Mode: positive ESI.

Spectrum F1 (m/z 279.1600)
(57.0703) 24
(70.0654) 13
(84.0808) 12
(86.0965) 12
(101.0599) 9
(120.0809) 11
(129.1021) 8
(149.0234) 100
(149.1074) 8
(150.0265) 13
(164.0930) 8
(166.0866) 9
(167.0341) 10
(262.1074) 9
Low-mass fragments fit 149.1074 C9H13N2+, 120.0809 C8H10N+, 86.0965 C5H12N+, 84.0808 C5H10N+, 70.0654 C4H8N+, 57.0703 C4H9+. Formula: undetermined. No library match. RT 1.2 min.

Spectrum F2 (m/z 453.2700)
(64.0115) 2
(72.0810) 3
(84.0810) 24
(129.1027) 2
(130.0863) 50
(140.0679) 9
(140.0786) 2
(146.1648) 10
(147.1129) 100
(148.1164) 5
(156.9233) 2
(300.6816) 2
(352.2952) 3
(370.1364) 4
Low-mass fragments fit 146.1648 C7H20N3+, 84.0810 C5H10N+. Formula: undetermined. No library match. RT 1.1 min.

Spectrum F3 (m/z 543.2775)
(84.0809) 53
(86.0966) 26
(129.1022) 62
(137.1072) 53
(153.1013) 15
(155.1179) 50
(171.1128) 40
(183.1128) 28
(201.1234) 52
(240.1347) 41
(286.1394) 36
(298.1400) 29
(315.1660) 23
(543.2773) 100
Ion formula probably C23H39N6O9+. This spectrum alone may not be enough to confirm it. RT 1.1 min.
Peaks: 84.0809 C5H10N+; 86.0966 C5H12N+; 129.1022 C6H13N2O+; 137.1072 C8H13N2+; 153.1013 C8H13N2O+; 155.1179 C8H15N2O+; 171.1128 C8H15N2O2+; 183.1128 C9H15N2O2+; 201.1234 C9H17N2O3+; 240.1347 C11H18N3O3+; 286.1394 C12H20N3O5+; 298.1400 C13H20N3O5+; 543.2773 C23H39N6O9+ (precursor)

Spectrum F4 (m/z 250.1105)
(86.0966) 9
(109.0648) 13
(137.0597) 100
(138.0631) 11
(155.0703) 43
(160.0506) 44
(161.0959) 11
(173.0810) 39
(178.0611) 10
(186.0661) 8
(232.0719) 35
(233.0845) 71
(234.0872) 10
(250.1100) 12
Ion C10H20NO4S+, likely [M+NH4]+ of C10H16O4S; structure open. RT 1.2 min.
Peaks: 109.0648 C7H9O+; 137.0597 C8H9O2+; 155.0703 C8H11O3+; 173.0810 C8H13O4+; 233.0845 C10H17O4S+; 250.1100 C10H20NO4S+ (precursor)

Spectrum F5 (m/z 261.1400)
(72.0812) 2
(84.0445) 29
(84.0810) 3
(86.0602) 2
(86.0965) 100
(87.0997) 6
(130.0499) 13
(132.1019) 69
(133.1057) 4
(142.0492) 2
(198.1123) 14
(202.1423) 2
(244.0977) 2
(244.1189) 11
Low-mass fragments fit 86.0965 C5H12N+, 84.0445 C4H6NO+. Formula: undetermined. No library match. RT 1.1 min.

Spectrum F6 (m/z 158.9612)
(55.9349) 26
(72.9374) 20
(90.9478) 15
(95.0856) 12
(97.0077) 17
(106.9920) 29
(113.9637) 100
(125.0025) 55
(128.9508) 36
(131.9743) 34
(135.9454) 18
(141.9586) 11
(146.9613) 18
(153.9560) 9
Reads as inorganic or metal-containing ion. RT 1.2 min.

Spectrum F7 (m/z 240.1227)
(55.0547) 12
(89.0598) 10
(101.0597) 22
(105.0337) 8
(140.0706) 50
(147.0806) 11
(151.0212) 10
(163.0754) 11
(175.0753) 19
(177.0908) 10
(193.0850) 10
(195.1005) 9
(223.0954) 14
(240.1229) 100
Ion formula probably C12H18NO4+. RT 1.2 min.
Peaks: 55.0547 C4H7+; 89.0598 C4H9O2+; 101.0597 C5H9O2+; 105.0337 C7H5O+; 140.0706 C7H10NO2+; 147.0806 C10H11O+; 163.0754 C10H11O2+; 175.0753 C11H11O2+; 177.0908 C11H13O2+; 193.0850 C11H13O3+; 195.1005 C11H15O3+; 223.0954 C12H15O4+; 240.1229 C12H18NO4+ (precursor)

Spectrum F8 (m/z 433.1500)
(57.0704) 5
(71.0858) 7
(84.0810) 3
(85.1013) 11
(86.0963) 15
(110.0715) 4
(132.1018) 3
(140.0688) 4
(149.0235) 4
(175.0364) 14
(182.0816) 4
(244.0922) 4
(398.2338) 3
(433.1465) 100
Low-mass fragments fit 86.0963 C5H12N+, 85.1013 C6H13+, 84.0810 C5H10N+, 71.0858 C5H11+, 57.0704 C4H9+. Candidate ion formulas, none certain: C23H21N4O5+ 0.10. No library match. RT 1.3 min.

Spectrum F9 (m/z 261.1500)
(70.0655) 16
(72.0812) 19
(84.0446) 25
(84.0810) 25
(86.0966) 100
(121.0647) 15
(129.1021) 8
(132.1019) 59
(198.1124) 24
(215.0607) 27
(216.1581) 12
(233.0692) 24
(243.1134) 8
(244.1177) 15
Low-mass fragments fit 72.0812 C4H10N+, 70.0655 C4H8N+. Formula: undetermined. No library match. RT 1.3 min.

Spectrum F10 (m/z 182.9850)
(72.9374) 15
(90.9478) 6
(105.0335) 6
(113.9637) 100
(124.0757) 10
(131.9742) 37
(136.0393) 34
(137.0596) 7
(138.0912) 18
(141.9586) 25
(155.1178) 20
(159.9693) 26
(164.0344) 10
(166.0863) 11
Reads as inorganic or metal-containing ion. This scan alone may not settle the call. RT 1.3 min.

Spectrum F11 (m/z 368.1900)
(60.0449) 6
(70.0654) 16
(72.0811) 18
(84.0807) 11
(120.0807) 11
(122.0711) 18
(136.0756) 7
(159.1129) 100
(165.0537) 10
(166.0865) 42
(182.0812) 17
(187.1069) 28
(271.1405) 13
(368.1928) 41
Low-mass fragments fit 120.0807 C8H10N+, 84.0807 C5H10N+, 72.0811 C4H10N+, 70.0654 C4H8N+, 60.0449 C2H6NO+. Formula: undetermined. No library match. RT 1.3 min.

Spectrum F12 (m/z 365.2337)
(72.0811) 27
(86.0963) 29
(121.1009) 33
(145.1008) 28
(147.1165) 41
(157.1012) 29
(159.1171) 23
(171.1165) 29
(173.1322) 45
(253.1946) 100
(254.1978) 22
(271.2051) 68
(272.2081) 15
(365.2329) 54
Low-mass fragments fit 173.1322 C13H17+, 171.1165 C13H15+, 159.1171 C12H15+, 157.1012 C12H13+, 147.1165 C11H15+, 145.1008 C11H13+, 86.0963 C5H12N+, 72.0811 C4H10N+. Candidate ion formulas, none certain: C22H29N4O+ 0.32. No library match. RT 1.3 min.

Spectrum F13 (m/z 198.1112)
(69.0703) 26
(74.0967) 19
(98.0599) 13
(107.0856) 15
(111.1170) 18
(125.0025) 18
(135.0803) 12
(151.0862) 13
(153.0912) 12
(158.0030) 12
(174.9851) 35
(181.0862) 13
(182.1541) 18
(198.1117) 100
Ion formula probably C10H16NO3+. RT 1.2 min.
Peaks: 69.0703 C5H9+; 74.0967 C4H12N+; 98.0599 C5H8NO+; 107.0856 C8H11+; 111.1170 C8H15+; 135.0803 C9H11O+; 153.0912 C9H13O2+; 181.0862 C10H13O3+; 198.1117 C10H16NO3+ (precursor)

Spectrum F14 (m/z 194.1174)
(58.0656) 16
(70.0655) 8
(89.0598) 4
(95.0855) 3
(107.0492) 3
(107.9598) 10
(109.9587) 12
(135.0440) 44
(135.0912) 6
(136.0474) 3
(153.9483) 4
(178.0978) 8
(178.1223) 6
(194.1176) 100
Ion C11H16NO2+, likely [M+H]+ of C11H15NO2; structure open. RT 1.3 min.
Peaks: 58.0656 C3H8N+; 70.0655 C4H8N+; 95.0855 C7H11+; 107.0492 C7H7O+; 135.0440 C8H7O2+; 178.0978 C11H14O2+•; 194.1176 C11H16NO2+ (precursor)

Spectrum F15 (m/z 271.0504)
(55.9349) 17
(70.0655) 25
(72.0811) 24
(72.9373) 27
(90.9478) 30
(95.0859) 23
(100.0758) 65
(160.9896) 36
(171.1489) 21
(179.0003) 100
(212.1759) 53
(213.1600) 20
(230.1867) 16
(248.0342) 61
Probably not a sample metabolite as such: iron adduct ion, FeC10H17NO4+. RT 1.2 min.

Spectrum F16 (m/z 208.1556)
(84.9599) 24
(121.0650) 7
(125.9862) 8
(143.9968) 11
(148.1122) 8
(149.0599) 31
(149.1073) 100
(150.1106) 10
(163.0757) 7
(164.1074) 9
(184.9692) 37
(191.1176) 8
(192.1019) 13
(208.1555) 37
Ion formula probably C10H18N5+. This spectrum alone may not be enough to confirm it. RT 1.1 min.

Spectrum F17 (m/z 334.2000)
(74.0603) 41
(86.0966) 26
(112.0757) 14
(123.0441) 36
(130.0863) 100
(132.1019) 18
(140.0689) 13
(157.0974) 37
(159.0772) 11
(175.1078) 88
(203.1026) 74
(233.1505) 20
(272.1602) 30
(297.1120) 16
Low-mass fragments fit 86.0966 C5H12N+, 74.0603 C3H8NO+. Formula: undetermined. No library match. RT 1.2 min.

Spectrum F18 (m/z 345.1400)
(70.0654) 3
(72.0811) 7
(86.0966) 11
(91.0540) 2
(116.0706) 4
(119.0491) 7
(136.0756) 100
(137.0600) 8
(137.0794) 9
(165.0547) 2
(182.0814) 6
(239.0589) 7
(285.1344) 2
Low-mass fragments fit 86.0966 C5H12N+, 72.0811 C4H10N+. Candidate ion formulas, none certain: C13H21N4O7+ 0.09. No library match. RT 1.1 min.

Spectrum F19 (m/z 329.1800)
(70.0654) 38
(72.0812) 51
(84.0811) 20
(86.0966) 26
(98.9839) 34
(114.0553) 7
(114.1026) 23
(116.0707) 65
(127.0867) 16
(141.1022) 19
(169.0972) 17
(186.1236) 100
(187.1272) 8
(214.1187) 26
Tentatively Asn-Val-Pro, CC(C)C(NC(=O)C(N)CC(N)=O)C(=O)N1CCCC1C(=O)O or a related isomer (C14H24N4O5, [M+H]+). Class: Carboxylic acids and derivatives. RT 1.1 min.
Possible structures for C14H24N4O5 [M+H]+ (probability): Asn-Val-Pro, CC(C)C(NC(=O)C(N)CC(N)=O)C(=O)N1CCCC1C(=O)O (68%); not listed (32%)
Peaks: 70.0654 C4H8N+; 72.0812 C4H10N+; 84.0811 C5H10N+; 86.0966 C5H12N+; 114.0553 C5H8NO2+; 114.1026 C5H12N3+; 116.0707 C5H10NO2+; 127.0867 C6H11N2O+; 141.1022 C7H13N2O+; 169.0972 C8H13N2O2+; 186.1236 C8H16N3O2+; 214.1187 C9H16N3O3+

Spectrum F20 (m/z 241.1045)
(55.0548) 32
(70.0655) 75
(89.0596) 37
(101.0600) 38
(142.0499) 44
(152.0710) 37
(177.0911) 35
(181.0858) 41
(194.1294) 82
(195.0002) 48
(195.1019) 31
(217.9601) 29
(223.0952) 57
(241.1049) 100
Neutral losses: H2O to 223.0952. Low-mass fragments fit 89.0596 C4H9O2+, 70.0655 C4H8N+, 55.0548 C4H7+. Formula: undetermined. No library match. RT 1.2 min.

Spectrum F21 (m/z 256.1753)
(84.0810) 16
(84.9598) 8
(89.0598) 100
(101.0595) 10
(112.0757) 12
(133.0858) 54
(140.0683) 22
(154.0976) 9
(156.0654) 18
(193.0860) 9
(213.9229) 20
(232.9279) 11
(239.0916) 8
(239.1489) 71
Likely pentaethylene glycol, OCCOCCOCCOCCOCCO (C10H22O6, [M+NH4]+). Class: Organooxygen compounds. RT 1.1 min.
Possible structures for C10H22O6 [M+NH4]+ (probability): pentaethylene glycol, OCCOCCOCCOCCOCCO (77%); not listed (23%)
Peaks: 89.0598 C4H9O2+ (piece *CCOCCO); 101.0595 C5H9O2+; 133.0858 C6H13O3+ (piece *CCOCCOCCO); 239.1489 C10H23O6+

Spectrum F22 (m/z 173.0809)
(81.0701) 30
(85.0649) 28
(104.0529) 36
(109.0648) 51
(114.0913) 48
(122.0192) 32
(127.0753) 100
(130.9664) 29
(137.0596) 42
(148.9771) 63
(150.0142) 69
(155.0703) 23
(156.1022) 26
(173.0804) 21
Neutral losses: H2O to 155.0703, 2 H2O to 137.0596, CH2O2 to 127.0753, CH2O2 + H2O to 109.0648. Low-mass fragments fit 81.0701 C6H9+. Formula: undetermined. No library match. RT 1.2 min.

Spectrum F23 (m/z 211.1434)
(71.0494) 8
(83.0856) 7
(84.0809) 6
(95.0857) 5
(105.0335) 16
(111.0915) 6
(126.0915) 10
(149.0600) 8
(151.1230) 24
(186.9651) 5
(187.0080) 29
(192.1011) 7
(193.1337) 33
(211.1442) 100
Ion formula probably C11H19N2O2+. This scan alone may not settle the call. RT 1.2 min.
Peaks: 71.0494 C4H7O+; 83.0856 C6H11+; 84.0809 C5H10N+; 95.0857 C7H11+; 105.0335 C7H5O+; 111.0915 C6H11N2+; 126.0915 C7H12NO+; 151.1230 C9H15N2+; 193.1337 C11H17N2O+; 211.1442 C11H19N2O2+ (precursor)

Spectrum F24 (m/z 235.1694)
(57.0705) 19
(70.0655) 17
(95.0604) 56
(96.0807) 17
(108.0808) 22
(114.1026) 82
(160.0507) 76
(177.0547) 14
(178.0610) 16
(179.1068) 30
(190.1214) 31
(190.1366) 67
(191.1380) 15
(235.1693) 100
Neutral losses: C4H8 to 179.1068. Low-mass fragments fit 70.0655 C4H8N+, 57.0705 C4H9+. Formula: undetermined. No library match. RT 1.2 min.

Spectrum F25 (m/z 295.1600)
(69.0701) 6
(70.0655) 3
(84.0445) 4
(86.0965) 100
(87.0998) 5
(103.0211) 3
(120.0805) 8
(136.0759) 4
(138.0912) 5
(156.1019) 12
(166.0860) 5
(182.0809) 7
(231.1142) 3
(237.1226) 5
Low-mass fragments fit 120.0805 C8H10N+, 86.0965 C5H12N+, 69.0701 C5H9+. Candidate ion formulas, none certain: C10H23N4O6+ 0.09. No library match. RT 1.1 min.

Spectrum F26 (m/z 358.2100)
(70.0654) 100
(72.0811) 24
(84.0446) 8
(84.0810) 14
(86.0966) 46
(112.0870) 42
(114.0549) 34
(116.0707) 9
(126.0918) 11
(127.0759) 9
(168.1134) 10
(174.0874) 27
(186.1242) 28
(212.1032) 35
Ion formula probably C15H28N5O5+. This spectrum alone may not be enough to confirm it. RT 1.1 min.
Peaks: 70.0654 C4H8N+; 72.0811 C4H10N+; 84.0446 C4H6NO+; 84.0810 C5H10N+; 86.0966 C5H12N+; 112.0870 C5H10N3+; 114.0549 C5H8NO2+; 116.0707 C5H10NO2+; 126.0918 C7H12NO+; 127.0759 C7H11O2+; 168.1134 C8H14N3O+; 174.0874 C6H12N3O3+; 186.1242 C8H16N3O2+; 212.1032 C9H14N3O3+

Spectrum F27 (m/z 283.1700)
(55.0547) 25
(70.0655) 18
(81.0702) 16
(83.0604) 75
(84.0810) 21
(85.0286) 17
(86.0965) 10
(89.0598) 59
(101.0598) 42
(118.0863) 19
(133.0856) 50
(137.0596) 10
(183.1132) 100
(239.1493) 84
Low-mass fragments fit 118.0863 C5H12NO2+, 89.0598 C4H9O2+, 86.0965 C5H12N+, 85.0286 C4H5O2+, 84.0810 C5H10N+, 83.0604 C4H7N2+, 81.0702 C6H9+, 70.0655 C4H8N+, 55.0547 C4H7+. Formula: undetermined. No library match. RT 1.2 min.

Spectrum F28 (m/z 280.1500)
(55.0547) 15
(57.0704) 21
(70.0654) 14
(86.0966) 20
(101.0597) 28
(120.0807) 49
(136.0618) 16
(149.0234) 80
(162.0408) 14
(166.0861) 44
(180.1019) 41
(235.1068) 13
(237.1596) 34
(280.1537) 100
Low-mass fragments fit 86.0966 C5H12N+, 70.0654 C4H8N+, 57.0704 C4H9+, 55.0547 C4H7+. Formula: undetermined. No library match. RT 1.1 min.

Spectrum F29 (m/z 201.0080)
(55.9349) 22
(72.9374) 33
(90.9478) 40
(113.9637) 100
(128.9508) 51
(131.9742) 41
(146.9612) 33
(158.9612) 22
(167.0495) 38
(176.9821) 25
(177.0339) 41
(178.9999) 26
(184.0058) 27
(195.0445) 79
Reads as inorganic or metal-containing ion. RT 1.2 min.

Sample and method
Organism: Rattus norvegicus
Instrument: Q Exactive
This injection: material: feces
Study: ONR RatStudy
